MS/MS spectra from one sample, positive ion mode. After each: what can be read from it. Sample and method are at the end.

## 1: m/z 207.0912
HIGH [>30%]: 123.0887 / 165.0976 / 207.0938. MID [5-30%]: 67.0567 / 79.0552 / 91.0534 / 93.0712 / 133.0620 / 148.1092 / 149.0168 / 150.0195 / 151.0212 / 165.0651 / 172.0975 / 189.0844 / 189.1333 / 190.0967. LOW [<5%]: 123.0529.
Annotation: By mass alone: 91.0534 C7H7+, 79.0552 C6H7+. Possible markers: 91.0534 (benzyl or tropylium). Formula: undetermined. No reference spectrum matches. Retention 0.1 min.

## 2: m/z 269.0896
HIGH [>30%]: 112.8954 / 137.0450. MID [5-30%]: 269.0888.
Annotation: Tentatively Inosine, O=c1nc[nH]c2c1ncn2C1OC(CO)C(O)C1O (C10H12N4O5, [M+H]+). Class: Purine nucleosides. Retention 0.4 min.
Possible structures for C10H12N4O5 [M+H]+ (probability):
Inosine, O=c1nc[nH]c2c1ncn2C1OC(CO)C(O)C1O: 0.59
Allopurinol riboside, OCC1OC(n2ncc3c(O)ncnc32)C(O)C1O: 0.08
something else: 0.33

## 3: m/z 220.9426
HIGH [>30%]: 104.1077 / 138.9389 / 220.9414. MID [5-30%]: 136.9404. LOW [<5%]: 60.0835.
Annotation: Likely inorganic or metal-containing ion. Retention 0.4 min.

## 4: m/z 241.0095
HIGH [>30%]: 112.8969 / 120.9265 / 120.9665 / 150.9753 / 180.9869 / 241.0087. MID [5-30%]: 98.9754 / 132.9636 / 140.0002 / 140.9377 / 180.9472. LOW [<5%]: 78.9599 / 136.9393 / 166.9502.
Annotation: Likely inorganic or metal-containing ion. Retention 0.4 min.

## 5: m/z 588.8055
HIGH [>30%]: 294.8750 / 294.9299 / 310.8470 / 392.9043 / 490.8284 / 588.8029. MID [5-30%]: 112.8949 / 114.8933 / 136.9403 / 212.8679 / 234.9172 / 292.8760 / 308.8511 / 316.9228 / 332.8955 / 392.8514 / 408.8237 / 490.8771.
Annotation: Likely inorganic or metal-containing ion. Retention 0.4 min.

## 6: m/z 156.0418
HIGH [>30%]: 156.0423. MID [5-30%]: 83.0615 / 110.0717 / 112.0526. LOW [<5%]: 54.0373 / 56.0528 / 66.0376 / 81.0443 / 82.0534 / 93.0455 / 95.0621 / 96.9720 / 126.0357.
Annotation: Precursor loses CO2 to 112.0526. By mass alone: 81.0443 C4H5N2+. Formula: undetermined. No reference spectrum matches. Retention 0.5 min.

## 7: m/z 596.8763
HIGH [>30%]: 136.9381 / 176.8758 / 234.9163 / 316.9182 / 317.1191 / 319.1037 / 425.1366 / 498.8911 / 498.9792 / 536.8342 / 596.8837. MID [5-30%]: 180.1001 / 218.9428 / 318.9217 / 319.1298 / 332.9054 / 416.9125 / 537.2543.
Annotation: Likely inorganic or metal-containing ion. A better scan would help confirm this. Retention 0.5 min.

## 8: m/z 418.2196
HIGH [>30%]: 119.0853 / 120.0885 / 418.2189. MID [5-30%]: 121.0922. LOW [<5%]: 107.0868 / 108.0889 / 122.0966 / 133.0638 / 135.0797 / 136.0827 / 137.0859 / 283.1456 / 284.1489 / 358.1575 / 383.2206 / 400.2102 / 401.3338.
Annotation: By mass alone: 119.0853 C9H11+. Formula: undetermined. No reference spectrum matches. Retention 0.7 min.

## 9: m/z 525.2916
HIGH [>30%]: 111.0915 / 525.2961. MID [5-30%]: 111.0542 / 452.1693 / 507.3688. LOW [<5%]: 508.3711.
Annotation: By mass alone: 111.0915 C6H11N2+. Formula candidates: C37H37N2O+ (55% of fragment height). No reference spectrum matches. Retention 0.7 min.

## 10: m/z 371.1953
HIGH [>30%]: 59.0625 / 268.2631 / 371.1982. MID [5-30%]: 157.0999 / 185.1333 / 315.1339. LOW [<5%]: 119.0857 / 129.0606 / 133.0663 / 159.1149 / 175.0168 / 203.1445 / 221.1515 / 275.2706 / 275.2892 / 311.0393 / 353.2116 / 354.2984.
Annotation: Precursor loses C4H8 to 315.1339. By mass alone: 119.0857 C9H11+. Formula: undetermined. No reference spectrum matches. Retention 1.0 min.

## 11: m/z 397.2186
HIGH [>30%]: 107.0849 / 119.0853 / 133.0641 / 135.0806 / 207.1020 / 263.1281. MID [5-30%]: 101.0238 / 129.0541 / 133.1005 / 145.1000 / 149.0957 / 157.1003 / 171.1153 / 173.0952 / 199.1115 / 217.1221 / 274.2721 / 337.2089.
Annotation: By mass alone: 133.1005 C10H13+, 119.0853 C9H11+, 107.0849 C8H11+, 101.0238 C4H5O3+. Formula candidates: C16H33N2O9+ (90% of fragment height). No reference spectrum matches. Retention 1.1 min.

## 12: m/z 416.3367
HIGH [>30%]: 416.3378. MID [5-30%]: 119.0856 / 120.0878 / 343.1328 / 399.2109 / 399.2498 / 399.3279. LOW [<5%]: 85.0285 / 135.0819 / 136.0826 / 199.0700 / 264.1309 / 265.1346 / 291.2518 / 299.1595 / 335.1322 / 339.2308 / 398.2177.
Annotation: By mass alone: 119.0856 C9H11+, 85.0285 C4H5O2+. Formula: undetermined. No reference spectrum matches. Retention 1.1 min.

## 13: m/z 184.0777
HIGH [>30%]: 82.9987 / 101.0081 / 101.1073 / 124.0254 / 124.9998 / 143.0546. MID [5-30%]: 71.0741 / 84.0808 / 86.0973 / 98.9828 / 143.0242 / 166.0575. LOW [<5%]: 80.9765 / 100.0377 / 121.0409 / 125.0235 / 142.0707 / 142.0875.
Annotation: By mass alone: 84.0808 C5H10N+. Formula: undetermined. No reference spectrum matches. Retention 1.1 min.

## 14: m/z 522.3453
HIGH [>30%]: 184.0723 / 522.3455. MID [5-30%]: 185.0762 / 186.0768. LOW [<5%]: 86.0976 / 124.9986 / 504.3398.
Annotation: Tentatively the lipid LPC 18:2 (C26H50NO7P, [M+H]+). The selected precursor is its M+2 isotope peak. Retention 1.2 min.

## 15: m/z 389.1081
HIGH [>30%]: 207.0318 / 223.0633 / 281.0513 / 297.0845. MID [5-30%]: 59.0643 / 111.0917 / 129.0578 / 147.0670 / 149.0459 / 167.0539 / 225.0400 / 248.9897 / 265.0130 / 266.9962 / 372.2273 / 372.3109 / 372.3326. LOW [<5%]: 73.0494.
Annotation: Likely siloxane background ion. Retention 1.4 min.

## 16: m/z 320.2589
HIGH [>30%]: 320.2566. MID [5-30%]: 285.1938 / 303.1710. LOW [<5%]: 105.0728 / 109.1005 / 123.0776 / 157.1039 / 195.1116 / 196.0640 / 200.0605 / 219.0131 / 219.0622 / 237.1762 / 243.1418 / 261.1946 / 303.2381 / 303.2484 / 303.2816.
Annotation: Best ion formula, uncertain: C20H34NO2+. Retention 1.5 min.

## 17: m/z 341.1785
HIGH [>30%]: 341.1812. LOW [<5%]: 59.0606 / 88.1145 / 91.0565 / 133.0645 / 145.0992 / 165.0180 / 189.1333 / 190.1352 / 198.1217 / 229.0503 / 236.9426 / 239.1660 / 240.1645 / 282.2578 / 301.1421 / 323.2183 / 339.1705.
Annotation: By mass alone: 59.0606 C2H7N2+. Formula: undetermined. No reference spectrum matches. Retention 1.5 min.

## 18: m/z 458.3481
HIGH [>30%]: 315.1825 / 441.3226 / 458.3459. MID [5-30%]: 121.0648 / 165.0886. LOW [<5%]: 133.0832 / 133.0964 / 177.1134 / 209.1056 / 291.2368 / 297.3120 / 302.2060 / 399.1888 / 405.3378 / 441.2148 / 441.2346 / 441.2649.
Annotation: Ion C25H48NO6+, likely [M+NH4]+ of C25H44O6; structure open. Class: Benzene and substituted derivatives. A better scan would help confirm this. Retention 1.5 min.
Possible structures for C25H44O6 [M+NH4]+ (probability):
CCCCCCC(C)(C)c1ccc(OCCOCCOCCOCCOCCO)cc1: 0.45
CCCCCCCCCc1ccc(OCCOCCOCCOCCOCCO)cc1: 0.05
CCC(C)CCC(CC)c1ccc(OCCOCCOCCOCCOCCO)cc1: 0.03
CCCCCC(C)(CC)c1ccc(OCCOCCOCCOCCOCCO)cc1: 0.03
something else: 0.44
Peak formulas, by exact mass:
m/z 458.3459 C25H48NO6+ precursor
m/z 441.3226 C25H45O6+ (NH3 lost)
m/z 121.0648 C8H9O+

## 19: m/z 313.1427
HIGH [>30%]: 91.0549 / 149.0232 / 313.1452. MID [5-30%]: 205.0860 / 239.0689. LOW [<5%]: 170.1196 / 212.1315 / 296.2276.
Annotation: [M+H]+ of C19H20O4; a weak lead is Benzyl butyl phthalate, CCCCOC(=O)c1ccccc1C(=O)OCc1ccccc1 or something close to it. Class: Benzene and substituted derivatives. Retention 1.5 min.
Possible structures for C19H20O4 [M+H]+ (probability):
Benzyl butyl phthalate, CCCCOC(=O)c1ccccc1C(=O)OCc1ccccc1: 0.52
something else: 0.48
Peak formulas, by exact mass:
m/z 313.1452 C19H21O4+ precursor
m/z 239.0689 C15H11O3+ (C4H10O lost)
m/z 205.0860 C12H13O3+ (C7H8O lost)
m/z 149.0232 C8H5O3+ (C11H16O lost)
m/z 91.0549 C7H7+

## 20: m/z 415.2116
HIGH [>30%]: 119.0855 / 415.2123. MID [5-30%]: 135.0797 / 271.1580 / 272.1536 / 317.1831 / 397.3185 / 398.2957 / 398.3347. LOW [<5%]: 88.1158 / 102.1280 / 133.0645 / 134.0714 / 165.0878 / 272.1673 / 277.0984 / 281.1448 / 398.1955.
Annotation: Best ion formula, uncertain: C24H31O6+. Retention 1.5 min.
Possible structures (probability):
Dimethyldibenzylidene sorbitol, Cc1ccc(C2OC3COC(c4ccc(C)c(C)c4)OC3C(C(O)CO)O2)cc1C as [M+H]+: 0.21
CCc1ccc(C2OC3COC(c4ccc(CC)cc4)OC3C(C(O)CO)O2)cc1 as [M+H]+: 0.11
Schizandrin, COc1cc2c(c(OC)c1OC)-c1c(cc(OC)c(OC)c1OC)CC(C)(O)C(C)C2 as [M+H-H2O]+: 0.06
something else: 0.62
Peak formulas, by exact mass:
m/z 415.2123 C24H31O6+ precursor
m/z 135.0797 C9H11O+
m/z 133.0645 C9H9O+
m/z 119.0855 C9H11+

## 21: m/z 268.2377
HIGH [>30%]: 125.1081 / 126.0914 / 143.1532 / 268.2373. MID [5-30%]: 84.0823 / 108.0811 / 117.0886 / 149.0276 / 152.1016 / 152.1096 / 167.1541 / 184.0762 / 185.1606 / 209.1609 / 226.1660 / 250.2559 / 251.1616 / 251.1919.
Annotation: By mass alone: 167.1541 C10H19N2+, 125.1081 C7H13N2+, 108.0811 C7H10N+. Formula: undetermined. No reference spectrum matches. Retention 1.6 min.

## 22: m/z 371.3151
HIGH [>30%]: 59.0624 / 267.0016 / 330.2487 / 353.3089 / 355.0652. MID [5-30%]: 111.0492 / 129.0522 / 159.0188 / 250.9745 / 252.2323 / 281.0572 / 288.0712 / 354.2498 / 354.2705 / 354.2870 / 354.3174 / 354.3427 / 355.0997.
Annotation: Best ion formula, uncertain: C22H43O4+. The call may need more than this one scan. Retention 2.0 min.

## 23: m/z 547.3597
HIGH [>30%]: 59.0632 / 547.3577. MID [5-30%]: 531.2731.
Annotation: Best ion formula, uncertain: C27H56KO8+. Another ion of the same compound would help confirm this. Retention 2.1 min.

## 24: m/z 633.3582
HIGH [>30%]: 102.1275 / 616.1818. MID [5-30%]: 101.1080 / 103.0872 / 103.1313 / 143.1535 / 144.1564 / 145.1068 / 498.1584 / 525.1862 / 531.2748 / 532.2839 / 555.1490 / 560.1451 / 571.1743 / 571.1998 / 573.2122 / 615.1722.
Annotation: By mass alone: 143.1535 C8H19N2+, 103.0872 C4H11N2O+, 102.1275 C6H16N+, 101.1080 C5H13N2+. Formula: undetermined. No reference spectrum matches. Retention 2.1 min.

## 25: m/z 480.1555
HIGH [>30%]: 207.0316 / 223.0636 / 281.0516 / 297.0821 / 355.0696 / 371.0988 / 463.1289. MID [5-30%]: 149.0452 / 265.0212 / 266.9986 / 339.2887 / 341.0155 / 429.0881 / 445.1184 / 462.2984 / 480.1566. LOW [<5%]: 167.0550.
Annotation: Precursor loses NH3 to 463.1289, H2O + NH3 to 445.1184. Formula: undetermined. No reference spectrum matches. Retention 2.2 min.

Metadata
Sample origin: Mus musculus
Medium: high fat diet for 10 weeks
Material: liver
Method: QTOF positive mode
Genotype: knockout
Project: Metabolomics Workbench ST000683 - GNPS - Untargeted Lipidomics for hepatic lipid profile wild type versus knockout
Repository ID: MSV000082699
